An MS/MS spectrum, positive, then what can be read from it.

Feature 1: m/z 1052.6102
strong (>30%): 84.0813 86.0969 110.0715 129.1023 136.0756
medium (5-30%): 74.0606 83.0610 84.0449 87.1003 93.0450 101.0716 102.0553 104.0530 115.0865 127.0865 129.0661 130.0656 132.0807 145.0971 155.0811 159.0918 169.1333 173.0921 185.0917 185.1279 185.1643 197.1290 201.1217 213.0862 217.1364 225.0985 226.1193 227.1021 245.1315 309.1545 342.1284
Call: By mass alone: 173.0921 C7H13N2O3+, 145.0971 C6H13N2O2+, 129.0661 C5H9N2O2+, 127.0865 C6H11N2O+, 115.0865 C5H11N2O+, 110.0715 C5H8N3+, 102.0553 C4H8NO2+, 93.0450 C5H5N2+, 86.0969 C5H12N+, 84.0813 C5H10N+, 84.0449 C4H6NO+, 74.0606 C3H8NO+. Retention time: 163 s.

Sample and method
Mass spectrometer: Q Exactive HF
Study design: Native and non-targeted metabolomics of cell extracts from Synechococcus elongatus PCC 7942 and Escherichia coli, wild type versus a deletion of the cutA gene, extracted with 20% or 80% methanol. Media (BG11, LB) are included as controls.
Preparation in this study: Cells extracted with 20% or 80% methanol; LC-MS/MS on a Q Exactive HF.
Run details: run type: pooled QC
Study: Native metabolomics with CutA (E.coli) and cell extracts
